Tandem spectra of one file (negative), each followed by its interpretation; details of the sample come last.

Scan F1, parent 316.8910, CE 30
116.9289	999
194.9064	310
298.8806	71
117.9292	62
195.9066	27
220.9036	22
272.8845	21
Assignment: Reads as inorganic or metal-containing ion. Retention 303 s.

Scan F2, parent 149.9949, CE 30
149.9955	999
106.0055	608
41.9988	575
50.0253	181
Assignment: Best ion formula, uncertain: C5N3O3-. Retention 303 s.

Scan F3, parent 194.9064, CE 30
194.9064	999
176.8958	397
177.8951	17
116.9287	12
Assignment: Reads as inorganic or metal-containing ion. Retention 303 s.

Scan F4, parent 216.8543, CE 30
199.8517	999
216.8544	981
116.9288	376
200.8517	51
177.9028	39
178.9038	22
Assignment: Reads as inorganic or metal-containing ion. Retention 304 s.

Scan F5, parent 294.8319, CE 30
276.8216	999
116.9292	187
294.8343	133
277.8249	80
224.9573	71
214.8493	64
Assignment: Reads as inorganic or metal-containing ion. Retention 304 s.

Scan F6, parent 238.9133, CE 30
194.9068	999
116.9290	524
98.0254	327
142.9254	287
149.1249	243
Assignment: Reads as inorganic or metal-containing ion. This scan alone may not settle the call. Retention 304 s.

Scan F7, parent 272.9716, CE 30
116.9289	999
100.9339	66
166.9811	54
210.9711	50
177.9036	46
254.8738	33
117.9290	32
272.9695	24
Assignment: Reads as inorganic or metal-containing ion. Retention 304 s.

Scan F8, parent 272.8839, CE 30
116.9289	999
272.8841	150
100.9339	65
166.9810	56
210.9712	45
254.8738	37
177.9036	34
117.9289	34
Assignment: Reads as inorganic or metal-containing ion. The spectrum may be mixed. Retention 305 s.

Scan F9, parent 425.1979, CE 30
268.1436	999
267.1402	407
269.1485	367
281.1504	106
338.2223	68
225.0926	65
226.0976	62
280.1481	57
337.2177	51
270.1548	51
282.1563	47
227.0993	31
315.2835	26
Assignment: Best ion formula, uncertain: C25H29O6-. This scan alone may not settle the call. Some main peaks are unassigned, so the spectrum may be mixed. Retention 305 s.

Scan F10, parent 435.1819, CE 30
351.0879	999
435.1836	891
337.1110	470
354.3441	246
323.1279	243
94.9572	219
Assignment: C26H27O6-; most likely C26H28O6 as [M-H]-. No structure assigned. Retention 306 s.

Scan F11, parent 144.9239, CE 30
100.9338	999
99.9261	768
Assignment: Reads as inorganic or metal-containing ion. This scan alone may not settle the call. Retention 306 s.

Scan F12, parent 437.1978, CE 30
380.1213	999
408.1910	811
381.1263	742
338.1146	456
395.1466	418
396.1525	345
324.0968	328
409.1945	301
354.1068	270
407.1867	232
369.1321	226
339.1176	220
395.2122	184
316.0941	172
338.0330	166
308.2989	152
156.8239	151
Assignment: Composition C26H29O6-; not identified further. This scan alone may not settle the call. Some main peaks are unassigned, so the spectrum may be mixed. Retention 306 s.

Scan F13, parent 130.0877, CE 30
130.0878	999	C6H12NO2- precursor
68.9986	115	C3HO2- (loss of C3H11N)
88.0406	74	C3H6NO2- (loss of C3H6)
59.0666	69
81.9481	62
Assignment: C6H12NO2-; most likely C6H13NO2 as [M-H]-. No structure assigned. Retention 306 s.
Chance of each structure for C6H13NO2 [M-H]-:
  2-[methyl(propan-2-yl)amino]acetic acid, CC(C)N(C)CC(=O)O: 10%
  2-(propylamino)propanoic acid, CCCNC(C)C(=O)O: 3%
  not listed: 87%

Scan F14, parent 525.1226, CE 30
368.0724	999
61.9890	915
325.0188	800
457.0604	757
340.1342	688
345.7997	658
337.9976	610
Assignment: Best ion formula, uncertain: C27H23O11-. What was isolated is the M+2 isotope of that ion. Retention 306 s.

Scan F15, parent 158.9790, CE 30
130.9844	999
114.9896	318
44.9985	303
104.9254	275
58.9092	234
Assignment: Reads as inorganic or metal-containing ion. Retention 307 s.

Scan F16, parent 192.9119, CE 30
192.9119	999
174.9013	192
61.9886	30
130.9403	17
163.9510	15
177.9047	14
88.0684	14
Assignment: Reads as inorganic or metal-containing ion. Retention 307 s.

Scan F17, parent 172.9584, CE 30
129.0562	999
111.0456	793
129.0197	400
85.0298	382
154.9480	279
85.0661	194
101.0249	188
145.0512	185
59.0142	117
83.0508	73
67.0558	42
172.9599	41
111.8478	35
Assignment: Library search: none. No confident formula. The spectrum may be mixed. Retention 307 s.

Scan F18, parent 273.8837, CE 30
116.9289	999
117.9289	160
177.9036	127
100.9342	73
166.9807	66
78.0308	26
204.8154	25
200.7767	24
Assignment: Reads as inorganic or metal-containing ion. The spectrum may be mixed. Retention 307 s.

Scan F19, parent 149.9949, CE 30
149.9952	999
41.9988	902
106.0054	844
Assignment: C5N3O3-; most likely C5HN3O3 as [M-H]-. No structure assigned. Retention 307 s.

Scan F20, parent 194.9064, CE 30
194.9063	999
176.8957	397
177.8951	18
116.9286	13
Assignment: Reads as inorganic or metal-containing ion. Retention 308 s.

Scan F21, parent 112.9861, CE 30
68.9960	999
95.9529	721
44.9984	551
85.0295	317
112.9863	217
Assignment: Tentatively Trifluoroacetic acid, O=C(O)C(F)(F)F (C2HF3O2, [M-H]-). Retention 308 s.

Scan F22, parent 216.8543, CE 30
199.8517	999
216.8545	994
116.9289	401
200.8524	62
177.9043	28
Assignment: Reads as inorganic or metal-containing ion. Retention 308 s.

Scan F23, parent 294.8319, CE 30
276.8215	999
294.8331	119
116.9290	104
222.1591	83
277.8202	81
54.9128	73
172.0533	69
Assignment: Reads as inorganic or metal-containing ion. Retention 308 s.

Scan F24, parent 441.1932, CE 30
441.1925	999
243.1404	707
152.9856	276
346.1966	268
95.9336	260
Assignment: Best ion formula, uncertain: C25H29O7-. Retention 308 s.

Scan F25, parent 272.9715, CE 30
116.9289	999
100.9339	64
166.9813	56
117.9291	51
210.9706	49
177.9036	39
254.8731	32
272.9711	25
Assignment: Reads as inorganic or metal-containing ion. The spectrum may be mixed. Retention 308 s.

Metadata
Source: Chryseobacterium timonianum
Acquired on: Thermo Orbitrap Exploris 120
Sample metadata: material: sterilized milk culture; treatment: psychrophilic isolate inoculated, 6.5 C for 10 days; strain: isolate C5; method: negative ion mode; group: psychrophile; chromatography: Reversed phase; ACQUITY UPLC HSS T3 (150 x 2.1mm,1.8um)
Title: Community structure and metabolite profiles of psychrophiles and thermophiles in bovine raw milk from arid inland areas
